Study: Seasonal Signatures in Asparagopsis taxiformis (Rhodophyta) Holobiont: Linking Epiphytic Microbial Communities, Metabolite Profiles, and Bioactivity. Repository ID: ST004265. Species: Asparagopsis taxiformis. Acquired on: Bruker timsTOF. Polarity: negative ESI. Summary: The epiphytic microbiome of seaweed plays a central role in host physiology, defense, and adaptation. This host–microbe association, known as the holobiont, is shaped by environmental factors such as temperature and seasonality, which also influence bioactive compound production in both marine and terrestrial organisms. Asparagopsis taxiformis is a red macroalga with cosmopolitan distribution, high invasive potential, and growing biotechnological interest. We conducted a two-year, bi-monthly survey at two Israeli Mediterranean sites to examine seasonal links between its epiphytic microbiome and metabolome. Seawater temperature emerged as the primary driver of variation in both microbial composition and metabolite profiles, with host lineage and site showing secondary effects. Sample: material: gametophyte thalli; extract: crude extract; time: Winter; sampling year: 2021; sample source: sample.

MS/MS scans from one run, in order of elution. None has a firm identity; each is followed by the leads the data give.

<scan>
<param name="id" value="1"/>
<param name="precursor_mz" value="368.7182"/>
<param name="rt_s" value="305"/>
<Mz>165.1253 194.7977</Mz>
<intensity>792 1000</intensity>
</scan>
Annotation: Likely inorganic or metal-containing ion. A better scan would help confirm this. Estimated probability 0.78.

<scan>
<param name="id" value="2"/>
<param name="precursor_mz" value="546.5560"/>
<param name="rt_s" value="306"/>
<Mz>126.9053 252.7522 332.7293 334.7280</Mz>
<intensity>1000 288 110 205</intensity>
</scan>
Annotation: Likely inorganic or metal-containing ion. Estimated probability 0.80.

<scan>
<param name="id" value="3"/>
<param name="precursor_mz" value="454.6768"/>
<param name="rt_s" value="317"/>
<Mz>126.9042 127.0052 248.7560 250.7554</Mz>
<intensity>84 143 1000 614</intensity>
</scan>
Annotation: Likely inorganic or metal-containing ion. Estimated probability 0.80. The spectrum may be mixed.

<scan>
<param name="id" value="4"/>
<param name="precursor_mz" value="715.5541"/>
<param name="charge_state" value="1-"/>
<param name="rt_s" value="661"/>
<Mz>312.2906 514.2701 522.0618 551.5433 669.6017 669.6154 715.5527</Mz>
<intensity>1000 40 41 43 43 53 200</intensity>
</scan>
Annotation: Tentative formulas, best first: C43H76N2O4P- 0.10. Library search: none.
